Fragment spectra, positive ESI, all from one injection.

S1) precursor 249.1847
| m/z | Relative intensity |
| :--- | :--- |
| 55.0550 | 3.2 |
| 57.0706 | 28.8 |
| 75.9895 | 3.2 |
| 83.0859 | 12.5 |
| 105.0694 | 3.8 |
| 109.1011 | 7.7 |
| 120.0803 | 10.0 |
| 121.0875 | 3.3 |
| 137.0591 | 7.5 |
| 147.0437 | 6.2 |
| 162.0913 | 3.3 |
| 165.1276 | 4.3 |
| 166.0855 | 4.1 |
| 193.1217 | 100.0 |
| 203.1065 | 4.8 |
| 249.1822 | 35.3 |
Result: Ranked ion formulas (unconfirmed): C16H25O2+ (66% of fragment height). Assuming C16H25O2+: fragment formulas: 193.1217 C12H17O2+, 57.0706 C4H9+. Neutral losses: C4H8 to 193.1217. Observed at 78.0 min.

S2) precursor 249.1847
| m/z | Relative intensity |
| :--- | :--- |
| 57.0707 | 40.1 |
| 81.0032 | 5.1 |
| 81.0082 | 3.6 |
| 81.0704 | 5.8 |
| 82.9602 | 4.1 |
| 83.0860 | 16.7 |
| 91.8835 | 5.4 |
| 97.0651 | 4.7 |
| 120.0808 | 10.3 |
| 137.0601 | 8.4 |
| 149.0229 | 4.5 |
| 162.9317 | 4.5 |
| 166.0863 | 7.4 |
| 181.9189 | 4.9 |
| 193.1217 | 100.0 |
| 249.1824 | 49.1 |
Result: Ranked ion formulas (unconfirmed): C16H25O2+ (57% of fragment height). Assuming C16H25O2+: fragment formulas: 193.1217 C12H17O2+, 137.0601 C8H9O2+, 83.0860 C6H11+, 57.0707 C4H9+. Neutral losses: C4H8 to 193.1217. Observed at 78.1 min.

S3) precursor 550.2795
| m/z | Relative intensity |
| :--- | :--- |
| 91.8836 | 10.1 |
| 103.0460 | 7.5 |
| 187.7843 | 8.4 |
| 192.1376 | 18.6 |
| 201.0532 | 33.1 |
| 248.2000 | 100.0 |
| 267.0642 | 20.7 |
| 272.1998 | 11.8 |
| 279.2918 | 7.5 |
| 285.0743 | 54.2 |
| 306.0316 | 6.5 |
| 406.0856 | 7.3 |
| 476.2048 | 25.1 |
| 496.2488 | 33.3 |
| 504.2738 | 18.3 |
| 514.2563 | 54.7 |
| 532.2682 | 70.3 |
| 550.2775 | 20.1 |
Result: C32H40NO7+; most likely C32H39NO7 as [M+H]+. No structure assigned. Observed at 77.9 min.

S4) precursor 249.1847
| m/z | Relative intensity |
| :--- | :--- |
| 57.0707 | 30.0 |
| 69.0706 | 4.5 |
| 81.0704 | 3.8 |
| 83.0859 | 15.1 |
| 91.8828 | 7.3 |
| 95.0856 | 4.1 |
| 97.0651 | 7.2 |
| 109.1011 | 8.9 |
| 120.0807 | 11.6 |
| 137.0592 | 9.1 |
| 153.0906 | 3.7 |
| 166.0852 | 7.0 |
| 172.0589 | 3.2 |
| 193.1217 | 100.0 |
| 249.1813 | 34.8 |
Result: Ranked ion formulas (unconfirmed): C16H25O2+ (77% of fragment height). Assuming C16H25O2+: assigned ions: 193.1217 C12H17O2+, 137.0592 C8H9O2+, 109.1011 C8H13+, 97.0651 C6H9O+, 83.0859 C6H11+, 57.0707 C4H9+. Neutral losses: C4H8 to 193.1217. Observed at 77.9 min.

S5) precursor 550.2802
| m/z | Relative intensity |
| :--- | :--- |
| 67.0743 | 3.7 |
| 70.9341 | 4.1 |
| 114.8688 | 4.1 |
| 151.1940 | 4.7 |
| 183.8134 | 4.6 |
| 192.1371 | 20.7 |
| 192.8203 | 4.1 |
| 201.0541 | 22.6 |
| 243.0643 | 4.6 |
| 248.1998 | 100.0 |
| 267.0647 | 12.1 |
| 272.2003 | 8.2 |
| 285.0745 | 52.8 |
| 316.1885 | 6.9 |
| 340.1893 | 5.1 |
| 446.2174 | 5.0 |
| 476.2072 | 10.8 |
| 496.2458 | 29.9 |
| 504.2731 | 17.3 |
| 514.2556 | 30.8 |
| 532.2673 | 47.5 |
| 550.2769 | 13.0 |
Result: Fragment formulas: 285.0745 C16H13O5+, 248.1998 C16H26NO+. C32H40NO7+; most likely C32H39NO7 as [M+H]+. No structure assigned. Observed at 78.0 min.

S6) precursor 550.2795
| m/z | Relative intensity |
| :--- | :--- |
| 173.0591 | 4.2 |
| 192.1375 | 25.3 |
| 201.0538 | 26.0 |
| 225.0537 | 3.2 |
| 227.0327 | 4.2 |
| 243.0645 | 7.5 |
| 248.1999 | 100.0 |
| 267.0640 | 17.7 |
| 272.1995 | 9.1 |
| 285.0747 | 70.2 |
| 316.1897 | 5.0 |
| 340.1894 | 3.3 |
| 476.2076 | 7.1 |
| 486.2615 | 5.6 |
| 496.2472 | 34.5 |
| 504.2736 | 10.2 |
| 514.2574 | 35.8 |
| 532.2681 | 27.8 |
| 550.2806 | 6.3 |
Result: Fragments: 285.0747 C16H13O5+, 248.1999 C16H26NO+. C32H40NO7+; most likely C32H39NO7 as [M+H]+. No structure assigned. Observed at 78.1 min.

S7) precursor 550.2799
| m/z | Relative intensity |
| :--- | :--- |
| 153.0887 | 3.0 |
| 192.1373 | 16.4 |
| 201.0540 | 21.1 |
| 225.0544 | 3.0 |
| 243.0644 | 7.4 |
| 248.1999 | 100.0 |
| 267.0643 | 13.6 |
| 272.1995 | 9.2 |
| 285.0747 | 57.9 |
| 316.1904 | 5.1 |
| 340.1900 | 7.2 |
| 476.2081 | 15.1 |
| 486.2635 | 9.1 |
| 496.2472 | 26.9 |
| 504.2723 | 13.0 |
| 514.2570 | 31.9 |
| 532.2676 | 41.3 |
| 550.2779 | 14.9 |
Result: Fragment formulas: 285.0747 C16H13O5+, 248.1999 C16H26NO+. C32H40NO7+; most likely C32H39NO7 as [M+H]+. No structure assigned. Observed at 78.0 min.

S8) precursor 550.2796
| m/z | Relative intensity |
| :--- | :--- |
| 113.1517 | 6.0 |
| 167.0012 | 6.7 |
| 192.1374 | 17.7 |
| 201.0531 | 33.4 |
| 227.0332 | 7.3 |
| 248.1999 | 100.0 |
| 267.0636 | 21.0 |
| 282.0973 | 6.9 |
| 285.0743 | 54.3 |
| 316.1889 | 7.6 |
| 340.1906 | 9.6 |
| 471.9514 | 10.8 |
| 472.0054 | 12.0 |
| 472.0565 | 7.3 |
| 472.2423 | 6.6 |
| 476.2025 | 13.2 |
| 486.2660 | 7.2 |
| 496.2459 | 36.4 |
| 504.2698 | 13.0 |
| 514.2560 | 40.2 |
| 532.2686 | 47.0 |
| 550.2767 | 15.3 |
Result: C32H40NO7+; most likely C32H39NO7 as [M+H]+. No structure assigned. Observed at 77.9 min.

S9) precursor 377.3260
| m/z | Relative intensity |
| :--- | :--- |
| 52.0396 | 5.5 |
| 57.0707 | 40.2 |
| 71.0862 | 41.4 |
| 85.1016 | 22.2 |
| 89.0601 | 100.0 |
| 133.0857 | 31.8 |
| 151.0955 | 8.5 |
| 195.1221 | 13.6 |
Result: [M+H]+ of C21H44O5; a weak lead is 2-[2-[2-(2-tridecoxyethoxy)ethoxy]ethoxy]ethanol, CCCCCCCCCCCCCOCCOCCOCCOCCO or something close to it. Likely class: Organooxygen compounds. Observed at 77.9 min.
Structure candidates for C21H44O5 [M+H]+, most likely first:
2-[2-[2-(2-tridecoxyethoxy)ethoxy]ethoxy]ethanol, CCCCCCCCCCCCCOCCOCCOCCOCCO (58%)
something else (42%)

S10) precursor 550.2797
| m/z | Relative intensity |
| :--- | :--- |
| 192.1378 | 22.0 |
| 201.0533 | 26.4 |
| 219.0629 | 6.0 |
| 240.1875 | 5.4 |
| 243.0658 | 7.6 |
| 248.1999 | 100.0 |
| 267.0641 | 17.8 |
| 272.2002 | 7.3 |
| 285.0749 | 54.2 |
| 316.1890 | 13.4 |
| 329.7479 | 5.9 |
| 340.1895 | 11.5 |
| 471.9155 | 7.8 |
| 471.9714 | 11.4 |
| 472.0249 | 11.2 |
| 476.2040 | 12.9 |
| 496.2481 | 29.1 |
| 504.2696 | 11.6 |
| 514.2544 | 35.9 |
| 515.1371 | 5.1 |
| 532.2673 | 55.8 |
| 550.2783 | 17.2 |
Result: Main product ions: 532.2673 C32H38NO6+, 514.2544 C32H36NO5+, 285.0749 C16H13O5+, 248.1999 C16H26NO+. C32H40NO7+; most likely C32H39NO7 as [M+H]+. No structure assigned. Observed at 78.0 min.

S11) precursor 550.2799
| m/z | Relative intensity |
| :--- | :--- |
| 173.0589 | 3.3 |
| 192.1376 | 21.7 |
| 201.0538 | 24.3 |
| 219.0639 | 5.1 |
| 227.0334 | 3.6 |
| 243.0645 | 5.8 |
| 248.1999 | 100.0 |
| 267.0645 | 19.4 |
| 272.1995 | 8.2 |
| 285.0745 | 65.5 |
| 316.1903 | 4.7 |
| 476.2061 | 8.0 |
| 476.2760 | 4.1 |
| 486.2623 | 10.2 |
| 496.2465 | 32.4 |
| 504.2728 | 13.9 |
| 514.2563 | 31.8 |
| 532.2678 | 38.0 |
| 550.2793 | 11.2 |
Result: Assigned ions: 532.2678 C32H38NO6+, 496.2465 C32H34NO4+, 285.0745 C16H13O5+, 248.1999 C16H26NO+. C32H40NO7+; most likely C32H39NO7 as [M+H]+. No structure assigned. Observed at 78.0 min.

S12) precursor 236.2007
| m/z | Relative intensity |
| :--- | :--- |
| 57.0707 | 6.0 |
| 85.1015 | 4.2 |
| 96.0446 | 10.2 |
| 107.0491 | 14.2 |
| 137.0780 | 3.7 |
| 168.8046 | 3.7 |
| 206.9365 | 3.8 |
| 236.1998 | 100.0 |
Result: Main product ions: 107.0491 C7H7O+, 96.0446 C5H6NO+. C15H26NO+; most likely C15H25NO as [M+H]+. No structure assigned. Observed at 78.0 min.
Structure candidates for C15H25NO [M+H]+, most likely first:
4-[(octylamino)methyl]phenol, CCCCCCCCNCc1ccc(O)cc1 (11%)
N-[[4-(2-methylpentoxy)phenyl]methyl]ethanamine, CCCC(C)COc1ccc(CNCC)cc1 (4%)
2-(4-heptylphenoxy)ethanamine, CCCCCCCc1ccc(OCCN)cc1 (4%)
something else (81%)

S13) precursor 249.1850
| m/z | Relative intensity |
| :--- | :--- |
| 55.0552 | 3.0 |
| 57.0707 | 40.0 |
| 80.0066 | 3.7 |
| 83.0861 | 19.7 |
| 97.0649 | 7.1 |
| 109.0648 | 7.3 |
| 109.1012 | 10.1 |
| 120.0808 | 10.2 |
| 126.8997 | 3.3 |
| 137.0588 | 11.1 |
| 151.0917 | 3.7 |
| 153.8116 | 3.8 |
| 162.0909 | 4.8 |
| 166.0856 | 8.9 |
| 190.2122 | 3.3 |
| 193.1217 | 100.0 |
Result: Ranked ion formulas (unconfirmed): C16H25O2+ (63% of fragment height). Neutral losses: C4H8 to 193.1217. Low-mass fragments fit 109.1012 C8H13+, 97.0649 C6H9O+, 83.0861 C6H11+, 57.0707 C4H9+. Observed at 78.0 min.

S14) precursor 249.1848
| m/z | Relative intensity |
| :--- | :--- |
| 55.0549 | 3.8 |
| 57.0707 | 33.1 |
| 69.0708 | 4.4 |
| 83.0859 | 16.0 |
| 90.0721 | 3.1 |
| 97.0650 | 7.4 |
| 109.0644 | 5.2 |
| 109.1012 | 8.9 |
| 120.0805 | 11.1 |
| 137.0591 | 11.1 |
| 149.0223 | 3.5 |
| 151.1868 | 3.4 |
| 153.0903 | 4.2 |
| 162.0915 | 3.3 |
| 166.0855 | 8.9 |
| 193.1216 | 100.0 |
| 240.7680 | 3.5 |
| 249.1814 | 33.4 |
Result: Ranked ion formulas (unconfirmed): C16H25O2+ (67% of fragment height). Assuming C16H25O2+: fragments: 193.1216 C12H17O2+, 137.0591 C8H9O2+, 109.1012 C8H13+, 97.0650 C6H9O+, 83.0859 C6H11+, 57.0707 C4H9+. Neutral losses: C4H8 to 193.1216. Observed at 78.0 min.

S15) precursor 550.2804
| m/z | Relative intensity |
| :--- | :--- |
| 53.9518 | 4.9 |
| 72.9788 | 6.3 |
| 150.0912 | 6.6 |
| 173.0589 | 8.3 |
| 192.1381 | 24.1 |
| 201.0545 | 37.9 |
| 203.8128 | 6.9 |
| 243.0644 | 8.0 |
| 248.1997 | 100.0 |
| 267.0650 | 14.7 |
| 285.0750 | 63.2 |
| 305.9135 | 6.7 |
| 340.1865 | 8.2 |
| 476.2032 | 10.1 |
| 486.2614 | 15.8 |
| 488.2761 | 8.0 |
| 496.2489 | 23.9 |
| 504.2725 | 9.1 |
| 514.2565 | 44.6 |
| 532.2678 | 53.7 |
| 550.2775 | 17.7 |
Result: Peaks explained: 532.2678 C32H38NO6+, 285.0750 C16H13O5+, 248.1997 C16H26NO+. C32H40NO7+; most likely C32H39NO7 as [M+H]+. No structure assigned. Observed at 77.9 min.

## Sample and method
Sample origin: Streptomyces coelicolor
MS platform: Diones UltiMate 3000
Preparation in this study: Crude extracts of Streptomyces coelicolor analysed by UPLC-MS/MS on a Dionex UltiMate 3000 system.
Project: Streptomyces data August 2019
